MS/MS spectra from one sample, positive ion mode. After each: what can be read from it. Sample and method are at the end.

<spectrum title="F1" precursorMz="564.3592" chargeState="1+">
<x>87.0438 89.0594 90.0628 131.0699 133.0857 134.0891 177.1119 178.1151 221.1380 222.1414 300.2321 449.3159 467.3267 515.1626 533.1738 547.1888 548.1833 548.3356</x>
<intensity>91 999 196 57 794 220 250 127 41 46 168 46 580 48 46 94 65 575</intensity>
<label>"C4H7O2+" "C4H9O2+" "" "C6H11O3+" "C6H13O3+" "" "C8H17O4+" "" "C10H21O5+" "" "C20H30NO+" "" "" "" "" "" "" ""</label>
</spectrum>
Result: [M+NH4]+ of C24H50O13, probably dodecaethylene glycol, OCCOCCOCCOCCOCCOCCOCCOCCOCCOCCOCCOCCO. Likely class: Organooxygen compounds. Observed at 241 s.
Structure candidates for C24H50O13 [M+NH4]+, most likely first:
  0.82 dodecaethylene glycol, OCCOCCOCCOCCOCCOCCOCCOCCOCCOCCOCCOCCO
  0.04 COC(COCCOCCOCCOCCOCCOCCOCCOCCOCCOCCO)OC
  0.03 OCCOCCOCCOCCOCCOCCCCOCCOCCOCCOCCOCCOO
  0.11 other

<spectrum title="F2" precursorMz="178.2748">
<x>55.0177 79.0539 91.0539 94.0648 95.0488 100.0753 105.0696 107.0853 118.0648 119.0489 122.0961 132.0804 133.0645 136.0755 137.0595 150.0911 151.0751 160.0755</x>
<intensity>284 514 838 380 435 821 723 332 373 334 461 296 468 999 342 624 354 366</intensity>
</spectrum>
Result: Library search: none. No formula scored well. Observed at 245 s.

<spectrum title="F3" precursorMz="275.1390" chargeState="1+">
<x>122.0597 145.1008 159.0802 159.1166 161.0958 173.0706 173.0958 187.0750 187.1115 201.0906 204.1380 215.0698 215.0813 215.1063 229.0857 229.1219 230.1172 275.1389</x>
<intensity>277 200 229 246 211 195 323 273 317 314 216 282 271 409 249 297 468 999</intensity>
<label>"C7H8NO+" "C11H13+" "C11H11O+" "C12H15+" "C11H13O+" "C10H9N2O+" "C12H13O+" "C12H11O2+" "C13H15O+" "C13H13O2+" "C13H18NO+" "C13H11O3+" "C12H11N2O2+" "C14H15O2+" "C14H13O3+" "" "C14H16NO2+" "C15H19N2O3+ precursor"</label>
</spectrum>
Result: Tentative composition C15H19N2O3+. Observed at 241 s.

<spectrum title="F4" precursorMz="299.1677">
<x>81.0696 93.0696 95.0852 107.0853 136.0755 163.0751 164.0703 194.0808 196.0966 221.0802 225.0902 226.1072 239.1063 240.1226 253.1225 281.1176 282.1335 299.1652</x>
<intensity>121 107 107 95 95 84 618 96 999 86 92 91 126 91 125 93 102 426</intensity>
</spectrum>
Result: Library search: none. No formula scored well. Small ions: 107.0853 C8H11+, 95.0852 C7H11+, 93.0696 C7H9+, 81.0696 C6H9+. Observed at 240 s.

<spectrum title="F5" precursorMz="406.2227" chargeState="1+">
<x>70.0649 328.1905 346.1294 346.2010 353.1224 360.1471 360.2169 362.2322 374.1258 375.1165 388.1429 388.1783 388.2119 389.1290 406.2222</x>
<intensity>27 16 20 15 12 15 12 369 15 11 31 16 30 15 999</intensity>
<label>"C4H8N+" "C20H26NO3+" "" "C20H28NO4+" "" "" "" "C21H32NO4+" "" "" "" "" "C22H30NO5+" "" "C22H32NO6+ precursor"</label>
</spectrum>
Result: Ion C22H32NO6+, likely [M+H]+ of C22H31NO6; structure open. Observed at 236 s.

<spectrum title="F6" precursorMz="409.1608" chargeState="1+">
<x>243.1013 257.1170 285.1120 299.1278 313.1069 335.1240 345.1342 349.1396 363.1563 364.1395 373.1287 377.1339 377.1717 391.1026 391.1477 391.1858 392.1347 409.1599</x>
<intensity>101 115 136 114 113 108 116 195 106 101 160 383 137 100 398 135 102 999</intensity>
<label>"C15H15O3+" "C16H17O3+" "C17H17O4+" "C18H19O4+" "C18H17O5+" "C16H19N2O6+" "" "C17H21N2O6+" "" "" "" "C18H21N2O7+" "" "" "" "" "" "C19H25N2O8+ precursor"</label>
</spectrum>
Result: Ion C19H25N2O8+, likely [M+H]+ of C19H24N2O8; structure open. Observed at 240 s.

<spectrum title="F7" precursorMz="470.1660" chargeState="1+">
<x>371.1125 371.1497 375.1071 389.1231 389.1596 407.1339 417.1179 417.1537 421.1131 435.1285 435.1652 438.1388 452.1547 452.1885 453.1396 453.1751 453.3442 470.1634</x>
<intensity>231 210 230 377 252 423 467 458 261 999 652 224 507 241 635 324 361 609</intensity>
<label>"C20H19O7+" "" "C19H19O8+" "C20H21O8+" "" "C20H23O9+" "C21H21O9+" "" "C20H21O10+" "C21H23O10+" "" "C20H24NO10+" "C21H26NO10+" "" "C21H25O11+" "" "" "C21H28NO11+ precursor"</label>
</spectrum>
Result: Tentative composition C21H28NO11+. Observed at 236 s.

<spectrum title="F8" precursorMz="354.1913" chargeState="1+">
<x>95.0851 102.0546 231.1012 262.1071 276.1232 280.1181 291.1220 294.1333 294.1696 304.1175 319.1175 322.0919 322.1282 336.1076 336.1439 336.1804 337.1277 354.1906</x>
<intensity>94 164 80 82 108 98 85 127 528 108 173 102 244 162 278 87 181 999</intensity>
<label>"C7H11+" "" "" "" "C15H18NO4+" "C14H18NO5+" "C16H19O5+" "C15H20NO5+" "C16H24NO4+" "" "" "" "" "" "" "C18H26NO5+" "" "C18H28NO6+ precursor"</label>
</spectrum>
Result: Tentative composition C18H28NO6+. The call may need more than this one scan. Observed at 246 s.

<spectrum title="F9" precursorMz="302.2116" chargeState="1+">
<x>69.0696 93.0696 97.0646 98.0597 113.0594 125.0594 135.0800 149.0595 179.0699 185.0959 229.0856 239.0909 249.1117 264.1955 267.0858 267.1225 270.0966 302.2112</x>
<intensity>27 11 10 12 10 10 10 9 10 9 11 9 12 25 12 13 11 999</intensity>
<label>"C5H9+" "C7H9+" "C6H9O+" "C5H8NO+" "C6H9O2+" "C7H9O2+" "C9H11O+" "C9H9O2+" "" "C13H13O+" "" "" "" "C16H26NO2+" "" "" "" "C19H28NO2+ precursor"</label>
</spectrum>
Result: Tentative composition C19H28NO2+. Observed at 242 s.

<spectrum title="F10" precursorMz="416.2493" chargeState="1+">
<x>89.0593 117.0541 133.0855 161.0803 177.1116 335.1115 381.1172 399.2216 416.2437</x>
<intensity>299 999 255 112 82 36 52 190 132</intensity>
<label>"C4H9O2+" "C5H9O3+" "C6H13O3+" "C7H13O4+" "C8H17O4+" "" "" "C17H35O10+" "C17H38NO10+ precursor"</label>
</spectrum>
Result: Tentatively COC(=O)COCCOCCOCCOCCOCCOCCOCCO or a related isomer (C17H34O10, [M+NH4]+). Likely class: Carboxylic acids and derivatives. Observed at 242 s.
Structure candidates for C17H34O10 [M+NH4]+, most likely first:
  0.38 COC(=O)COCCOCCOCCOCCOCCOCCOCCO
  0.62 other

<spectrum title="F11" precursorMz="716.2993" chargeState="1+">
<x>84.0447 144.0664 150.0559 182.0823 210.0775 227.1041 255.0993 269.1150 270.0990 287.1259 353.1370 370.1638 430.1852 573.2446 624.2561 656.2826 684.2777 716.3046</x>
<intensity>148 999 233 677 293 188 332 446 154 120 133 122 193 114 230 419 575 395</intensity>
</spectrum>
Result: Tentative composition C30H46N5O15+. Observed at 244 s.

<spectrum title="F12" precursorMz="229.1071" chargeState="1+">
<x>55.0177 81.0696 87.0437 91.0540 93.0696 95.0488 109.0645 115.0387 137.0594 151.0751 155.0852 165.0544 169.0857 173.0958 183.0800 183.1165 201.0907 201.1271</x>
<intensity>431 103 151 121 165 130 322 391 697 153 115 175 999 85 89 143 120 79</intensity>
<label>"C3H3O+" "C6H9+" "C4H7O2+" "C7H7+" "C7H9+" "C6H7O+" "C7H9O+" "C5H7O3+" "C8H9O2+" "C9H11O2+" "" "C9H9O3+" "C9H13O3+" "" "" "" "" ""</label>
</spectrum>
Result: Ion C11H17O5+, likely [M+H]+ of C11H16O5; structure open. Observed at 245 s.

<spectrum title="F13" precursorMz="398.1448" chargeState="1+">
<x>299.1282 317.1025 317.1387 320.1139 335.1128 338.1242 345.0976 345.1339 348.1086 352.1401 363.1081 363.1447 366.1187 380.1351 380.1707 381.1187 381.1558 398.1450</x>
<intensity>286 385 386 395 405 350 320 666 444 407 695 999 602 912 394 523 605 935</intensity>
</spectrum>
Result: Tentative composition C18H24NO9+. Observed at 236 s.

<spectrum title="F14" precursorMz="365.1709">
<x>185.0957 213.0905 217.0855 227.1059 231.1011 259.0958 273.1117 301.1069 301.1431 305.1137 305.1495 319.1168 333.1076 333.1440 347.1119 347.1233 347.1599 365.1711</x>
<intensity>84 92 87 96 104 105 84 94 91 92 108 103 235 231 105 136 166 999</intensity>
<label>"C13H13O+" "C14H13O2+" "C13H13O3+" "C15H15O2+" "C14H15O3+" "C15H15O4+" "C16H17O4+" "C17H17O5+" "" "" "C16H21N2O4+" "C17H19O6+" "" "C17H21N2O5+" "" "" "C18H23N2O5+" "C18H25N2O6+ precursor"</label>
</spectrum>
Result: Ion formula C18H25N2O6+; adduct and structure open. Observed at 239 s.

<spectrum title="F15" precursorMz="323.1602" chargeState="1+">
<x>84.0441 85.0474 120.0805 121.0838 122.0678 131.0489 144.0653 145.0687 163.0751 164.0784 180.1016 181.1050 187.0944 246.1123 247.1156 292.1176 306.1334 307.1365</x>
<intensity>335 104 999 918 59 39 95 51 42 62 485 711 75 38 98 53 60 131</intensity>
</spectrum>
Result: Ion C16H23N2O5+, likely [M+H]+ of C16H22N2O5; structure open. Much of the strong signal is not assigned to this ion. Observed at 241 s.

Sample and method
Instrument: Orbitrap Fusion Lumos
Preparation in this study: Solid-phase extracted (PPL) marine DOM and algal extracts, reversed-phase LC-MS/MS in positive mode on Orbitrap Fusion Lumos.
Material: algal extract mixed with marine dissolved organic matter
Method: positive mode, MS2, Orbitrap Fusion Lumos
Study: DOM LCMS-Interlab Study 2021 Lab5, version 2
